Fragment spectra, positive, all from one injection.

{"spectrum": 1, "precursor": 902.5759, "charge_state": "1+", "ce": 40, "peaks": [[66.027, 0.07], [67.055, 0.21, "C5H7+"], [69.071, 0.16, "C5H9+"], [79.055, 0.16, "C6H7+"], [81.070, 0.24, "C6H9+"], [83.086, 0.10, "C6H11+"], [90.075, 0.08], [91.055, 0.21, "C7H7+"], [95.086, 0.22, "C7H11+"], [105.070, 0.12, "C8H9+"], [119.085, 0.12, "C9H11+"], [156.820, 0.08], [183.867, 0.08], [194.093, 0.07], [209.169, 0.08], [329.335, 0.08], [330.710, 0.08], [339.289, 0.24, "C21H39O3+"], [625.520, 1.00], [729.432, 0.10]]}
ID: Likely formula C47H81O13P ([M+NH4]+, ion C47H85NO13P+). Likely class: Glycerophospholipids. (p = 0.90). Retention 5.4 min.

{"spectrum": 2, "precursor": 186.0579, "charge_state": "1+", "ce": 40, "peaks": [[59.941, 0.04], [70.066, 0.02, "C4H8N+"], [72.081, 0.03, "C4H10N+"], [75.936, 0.04], [84.960, 0.04], [93.058, 0.12, "C6H7N+•"], [93.946, 0.03], [98.097, 0.01, "C6H12N+ loss of C2O2S"], [106.065, 0.32, "C7H8N+ loss of CH4O2S"], [115.123, 0.01], [115.954, 0.11], [117.970, 0.03], [132.957, 0.02], [133.964, 0.06], [144.957, 0.02], [162.967, 0.02], [168.047, 0.08], [186.058, 1.00, "C8H12NO2S+ (precursor)"]]}
ID: Tentative composition C8H12NO2S+. The call may need more than this one scan. (p = 0.69). Retention 5.2 min.

{"spectrum": 3, "precursor": 762.5068, "charge_state": "1+", "ce": 40, "peaks": [[53.039, 0.08, "C4H5+"], [55.055, 0.14, "C4H7+"], [62.975, 0.04], [67.055, 0.52, "C5H7+"], [69.070, 0.12, "C5H9+"], [72.884, 0.05], [79.055, 0.42, "C6H7+"], [81.070, 0.43, "C6H9+"], [86.097, 0.28, "C5H12N+"], [91.055, 0.49, "C7H7+"], [93.070, 0.28, "C7H9+"], [95.086, 0.25, "C7H11+"], [97.065, 0.05, "C6H9O+"], [105.070, 0.16, "C8H9+"], [107.086, 0.12, "C8H11+"], [109.101, 0.08, "C8H13+"], [119.085, 0.17, "C9H11+"], [121.101, 0.10, "C9H13+"], [125.000, 0.16, "C2H6O4P+"], [131.085, 0.11, "C10H11+"], [133.101, 0.10, "C10H13+"], [135.117, 0.06, "C10H15+"], [147.116, 0.08, "C11H15+"], [159.117, 0.06, "C12H15+"], [167.108, 0.05, "C10H15O2+"], [184.073, 0.95, "C5H15NO4P+"], [203.179, 0.06], [335.256, 0.27], [337.273, 0.13, "C21H37O3+"], [427.056, 0.06], [513.542, 0.05, "C37H69+"], [521.285, 0.06], [522.995, 0.05], [553.275, 0.06], [621.487, 1.00]]}
ID: Ion formula C43H73NO8P+; adduct and structure open. Likely class: Glycerophospholipids. (p = 0.99). Retention 5.0 min.

{"spectrum": 4, "precursor": 388.3926, "ce": 40, "peaks": [[58.066, 0.31, "C3H8N+"], [88.113, 0.08, "C5H14N+"], [89.060, 0.15], [91.055, 0.69, "C7H7+"], [102.128, 0.04, "C6H16N+"], [117.070, 0.05, "C9H9+"], [119.086, 0.26, "C9H11+"], [133.086, 0.10], [268.300, 0.04, "C18H38N+"], [296.331, 0.17, "C20H42N+ loss of C7H8"], [371.228, 0.05], [388.393, 1.00, "C27H50N+ (precursor)"]]}
ID: Likely N-Benzyldimethylstearyl ammonium, CCCCCCCCCCCCCCCCCC[N+](C)(C)Cc1ccccc1 or a close isomer (C27H50N, [M]+). Likely class: Benzene and substituted derivatives. (p = 0.80). Retention 5.4 min.
Chance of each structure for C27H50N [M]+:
  N-Benzyldimethylstearyl ammonium, CCCCCCCCCCCCCCCCCC[N+](C)(C)Cc1ccccc1 (80%)
  hexadecyl-dimethyl-(1-phenylpropan-2-yl)azanium, CCCCCCCCCCCCCCCC[N+](C)(C)C(C)Cc1ccccc1 (12%)
  not listed (8%)

{"spectrum": 5, "precursor": 844.5826, "charge_state": "1+", "ce": 40, "peaks": [[67.055, 0.21, "C5H7+"], [71.074, 0.04], [72.081, 0.10, "C4H10N+"], [79.055, 0.13, "C6H7+"], [81.070, 0.14, "C6H9+"], [86.097, 0.24, "C5H12N+"], [91.055, 0.19, "C7H7+"], [93.070, 0.06, "C7H9+"], [95.086, 0.11, "C7H11+"], [100.112, 1.00, "C6H14N+"], [105.070, 0.10, "C8H9+"], [117.070, 0.05, "C9H9+"], [125.000, 0.09], [162.956, 0.04], [184.073, 0.35], [198.089, 0.89], [647.504, 0.45], [785.448, 0.07]]}
ID: Tentative composition C47H84NNaO8P+. Retention 5.8 min.

{"spectrum": 6, "precursor": 788.5573, "ce": 40, "peaks": [[55.055, 0.10, "C4H7+"], [65.039, 0.04, "C5H5+"], [67.055, 0.52, "C5H7+"], [69.071, 0.07, "C5H9+"], [79.055, 0.32, "C6H7+"], [81.070, 0.38, "C6H9+"], [86.097, 0.14, "C5H12N+"], [91.055, 0.38, "C7H7+"], [93.070, 0.22, "C7H9+"], [95.086, 0.25, "C7H11+"], [105.070, 0.19, "C8H9+"], [107.086, 0.08, "C8H11+"], [109.101, 0.07, "C8H13+"], [117.070, 0.10, "C9H9+"], [119.086, 0.10, "C9H11+"], [121.101, 0.05, "C9H13+"], [125.000, 0.10, "C2H6O4P+"], [129.070, 0.05, "C10H9+"], [131.086, 0.09, "C10H11+"], [133.101, 0.06, "C10H13+"], [145.101, 0.05, "C11H13+"], [184.073, 0.43, "C5H15NO4P+"], [647.502, 1.00]]}
ID: Tentative composition C46H79NO7P+. (p = 0.60) The spectrum may be mixed. Retention 5.8 min.

{"spectrum": 7, "precursor": 424.4868, "ce": 40, "peaks": [[57.071, 0.06, "C4H9+"], [71.086, 0.02, "C5H11+"], [85.102, 0.03, "C6H13+"], [88.112, 0.07, "C5H14N+"], [89.060, 0.02], [133.086, 0.04], [218.902, 0.02], [224.162, 0.02], [228.269, 0.06, "C15H34N+"], [239.148, 0.03], [424.486, 1.00, "C29H62N+ (precursor)"]]}
ID: Ion formula C29H62N+; adduct and structure open. Likely class: Organonitrogen compounds. A better scan would help confirm this. (p = 0.97). Retention 5.0 min.
Chance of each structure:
  N-methyl-N-tetradecyltetradecan-1-amine, CCCCCCCCCCCCCCN(C)CCCCCCCCCCCCCC as [M+H]+ (9%)
  butyl-didodecyl-methylazanium, CCCCCCCCCCCC[N+](C)(CCCC)CCCCCCCCCCCC as [M]+ (6%)
  CCCCCCCCCCCCCC[N+](C)(CCCC)CCCCCCCCCC as [M]+ (in silico) (4%)
  dimethyl-tetradecyl-tridecylazanium, CCCCCCCCCCCCCC[N+](C)(C)CCCCCCCCCCCCC as [M]+ (4%)
  not listed (77%)

{"spectrum": 8, "precursor": 786.5068, "charge_state": "1+", "ce": 40, "peaks": [[54.976, 0.04], [55.055, 0.07, "C4H7+"], [60.082, 0.06, "C3H10N+"], [67.055, 0.37, "C5H7+"], [69.071, 0.05, "C5H9+"], [79.055, 0.36, "C6H7+"], [81.070, 0.27, "C6H9+"], [86.097, 0.18, "C5H12N+"], [91.055, 0.39, "C7H7+"], [93.070, 0.36, "C7H9+"], [95.049, 0.06, "C6H7O+"], [95.086, 0.19, "C7H11+"], [105.070, 0.16, "C8H9+"], [107.086, 0.12, "C8H11+"], [109.101, 0.05, "C8H13+"], [117.070, 0.11, "C9H9+"], [119.086, 0.12, "C9H11+"], [121.101, 0.09, "C9H13+"], [125.000, 0.08, "C2H6O4P+"], [128.062, 0.04], [131.085, 0.09, "C10H11+"], [133.101, 0.05, "C10H13+"], [135.117, 0.06, "C10H15+"], [145.101, 0.05, "C11H13+"], [157.101, 0.05, "C12H13+"], [166.899, 0.04], [184.073, 0.47, "C5H15NO4P+"], [385.275, 0.04], [411.158, 0.05], [509.559, 0.04], [645.486, 1.00], [751.780, 0.05], [783.204, 0.05]]}
ID: Ion formula C45H73NO8P+; adduct and structure open. Likely class: Glycerophospholipids. (p = 0.96). Retention 4.9 min.

{"spectrum": 9, "precursor": 762.5069, "charge_state": "1+", "ce": 40, "peaks": [[53.039, 0.05, "C4H5+"], [55.055, 0.15, "C4H7+"], [60.081, 0.04, "C3H10N+"], [67.055, 0.28, "C5H7+"], [69.071, 0.12, "C5H9+"], [79.055, 0.25, "C6H7+"], [81.070, 0.26, "C6H9+"], [83.086, 0.09, "C6H11+"], [86.097, 0.17, "C5H12N+"], [91.055, 0.26, "C7H7+"], [93.070, 0.18, "C7H9+"], [95.086, 0.16, "C7H11+"], [97.101, 0.05, "C7H13+"], [105.070, 0.12, "C8H9+"], [107.086, 0.10, "C8H11+"], [109.101, 0.05, "C8H13+"], [117.070, 0.08, "C9H9+"], [119.085, 0.07, "C9H11+"], [121.101, 0.09, "C9H13+"], [125.000, 0.11, "C2H6O4P+"], [131.085, 0.09, "C10H11+"], [135.117, 0.04, "C10H15+"], [145.101, 0.04, "C11H13+"], [184.073, 0.54, "C5H15NO4P+"], [621.486, 1.00]]}
ID: Ion formula C43H73NO8P+; adduct and structure open. Likely class: Glycerophospholipids. (p = 1.00). Retention 5.5 min.

{"spectrum": 10, "precursor": 601.5180, "charge_state": "1+", "ce": 40, "peaks": [[55.055, 0.16, "C4H7+"], [57.071, 0.30, "C4H9+"], [67.055, 0.42, "C5H7+"], [67.949, 0.04], [69.070, 0.15, "C5H9+"], [71.043, 0.04], [71.086, 0.15, "C5H11+"], [79.055, 0.32, "C6H7+"], [81.070, 0.42, "C6H9+"], [83.086, 0.13, "C6H11+"], [85.102, 0.10, "C6H13+"], [91.055, 0.13, "C7H7+"], [93.070, 0.27, "C7H9+"], [95.086, 0.34, "C7H11+"], [97.102, 0.06, "C7H13+"], [98.066, 0.04], [105.070, 0.07, "C8H9+"], [107.086, 0.12, "C8H11+"], [109.101, 0.13, "C8H13+"], [118.950, 0.04], [121.101, 0.15, "C9H13+"], [123.031, 0.05], [131.085, 0.05, "C10H11+"], [133.102, 0.05, "C10H13+"], [163.147, 0.08], [601.519, 1.00, "C39H69O4+ (precursor)"]]}
ID: Likely formula C39H70O5 ([M+H-H2O]+, ion C39H69O4+). Likely class: Glycerolipids. (p = 0.89). Retention 5.7 min.

{"spectrum": 11, "precursor": 788.5574, "charge_state": "1+", "ce": 40, "peaks": [[60.082, 0.05, "C3H10N+"], [71.074, 0.04], [86.097, 0.33, "C5H12N+"], [98.985, 0.05], [125.000, 0.22], [184.073, 1.00], [647.500, 0.05]]}
ID: Tentative composition C44H80NNaO7P+. Likely class: Glycerophospholipids. (p = 0.89). Retention 5.3 min.

{"spectrum": 12, "precursor": 788.5236, "charge_state": "1+", "ce": 40, "peaks": [[55.055, 0.04, "C4H7+"], [60.082, 0.07, "C3H10N+"], [67.055, 0.25, "C5H7+"], [69.071, 0.05, "C5H9+"], [71.074, 0.04], [79.055, 0.15, "C6H7+"], [81.071, 0.18, "C6H9+"], [86.097, 0.34, "C5H12N+"], [91.055, 0.20, "C7H7+"], [93.070, 0.08, "C7H9+"], [95.086, 0.11, "C7H11+"], [98.985, 0.05, "H4O4P+"], [105.070, 0.08, "C8H9+"], [107.086, 0.04, "C8H11+"], [109.101, 0.04, "C8H13+"], [117.070, 0.04, "C9H9+"], [119.086, 0.04, "C9H11+"], [125.000, 0.21, "C2H6O4P+"], [131.085, 0.05, "C10H11+"], [184.073, 1.00, "C5H15NO4P+"], [647.503, 0.50]]}
ID: Ion formula C45H75NO8P+; adduct and structure open. Likely class: Glycerophospholipids. A better scan would help confirm this. (p = 0.98). Retention 5.5 min.

{"spectrum": 13, "precursor": 171.1488, "ce": 40, "peaks": [[55.055, 0.05, "C4H7+"], [72.045, 0.07, "C3H6NO+ loss of C6H13N"], [72.081, 0.08, "C4H10N+ loss of C5H9NO"], [89.071, 0.06, "C3H9N2O+ loss of C6H10"], [100.112, 1.00, "C6H14N+ loss of C3H5NO"], [128.143, 0.04, "C8H18N+ loss of HNCO"], [171.149, 0.08, "C9H19N2O+ (precursor)"]]}
ID: Likely formula C9H18N2O ([M+H]+, ion C9H19N2O+). (p = 0.87) The spectrum may be mixed. Retention 5.6 min.
Chance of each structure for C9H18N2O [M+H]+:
  2-amino-N-cyclohexylpropanamide, CC(N)C(=O)NC1CCCCC1 (21%)
  not listed (79%)

{"spectrum": 14, "precursor": 575.5028, "charge_state": "1+", "ce": 40, "peaks": [[55.055, 0.32, "C4H7+"], [57.071, 0.09, "C4H9+"], [60.907, 0.06], [67.055, 0.43, "C5H7+"], [69.071, 0.41, "C5H9+"], [79.055, 0.14, "C6H7+"], [81.070, 0.54, "C6H9+"], [83.086, 0.26, "C6H11+"], [93.070, 0.22, "C7H9+"], [95.086, 0.41, "C7H11+"], [97.102, 0.09, "C7H13+"], [107.086, 0.08, "C8H11+"], [109.101, 0.19, "C8H13+"], [121.101, 0.15, "C9H13+"], [135.117, 0.09, "C10H15+"], [241.262, 0.06], [242.799, 0.06], [373.309, 0.06], [575.503, 1.00, "C37H67O4+ (precursor)"]]}
ID: Likely formula C37H68O5 ([M+H-H2O]+, ion C37H67O4+). (p = 0.73). Retention 5.6 min.

{"spectrum": 15, "precursor": 186.0578, "ce": 40, "peaks": [[59.941, 0.05], [70.066, 0.02, "C4H8N+"], [72.081, 0.04, "C4H10N+"], [75.936, 0.03], [84.960, 0.04], [93.058, 0.12, "C6H7N+•"], [93.946, 0.02], [98.097, 0.02, "C6H12N+ loss of C2O2S"], [106.065, 0.34, "C7H8N+ loss of CH4O2S"], [115.123, 0.02], [115.954, 0.11], [116.961, 0.02], [117.970, 0.03], [132.957, 0.02], [133.965, 0.07], [144.956, 0.02], [162.967, 0.04], [168.047, 0.08], [186.058, 1.00, "C8H12NO2S+ (precursor)"]]}
ID: Tentative composition C8H12NO2S+. The call may need more than this one scan. (p = 0.55). Retention 5.5 min.

{"spectrum": 16, "precursor": 388.3928, "charge_state": "1+", "ce": 40, "peaks": [[58.066, 0.30, "C3H8N+"], [59.061, 0.04], [60.082, 0.04, "C3H10N+"], [88.113, 0.14, "C5H14N+"], [89.060, 0.12], [91.055, 0.71, "C7H7+"], [102.129, 0.05, "C6H16N+"], [119.086, 0.35, "C9H11+"], [133.086, 0.05], [171.133, 0.03], [296.330, 0.21], [352.829, 0.03], [371.229, 0.04], [388.393, 1.00, "C27H50N+ (precursor)"]]}
ID: Likely N-Benzyldimethylstearyl ammonium, CCCCCCCCCCCCCCCCCC[N+](C)(C)Cc1ccccc1 or a close isomer (C27H50N, [M]+). Likely class: Benzene and substituted derivatives. (p = 0.80) The spectrum may be mixed. Retention 5.1 min.
Chance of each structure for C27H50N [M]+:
  N-Benzyldimethylstearyl ammonium, CCCCCCCCCCCCCCCCCC[N+](C)(C)Cc1ccccc1 (80%)
  hexadecyl-dimethyl-(1-phenylpropan-2-yl)azanium, CCCCCCCCCCCCCCCC[N+](C)(C)C(C)Cc1ccccc1 (12%)
  not listed (8%)

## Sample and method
Organism: Mus musculus
Instrument: Thermo Q Exactive Plus Orbitrap
Genotype: Fgf21 floxed control (wild type)
Time: 3 days post-surgery
Treatment: sham surgery (control)
Method: positive ion mode, reversed phase C18
Material: heart
Sample metadata: surgery: Sham
Project: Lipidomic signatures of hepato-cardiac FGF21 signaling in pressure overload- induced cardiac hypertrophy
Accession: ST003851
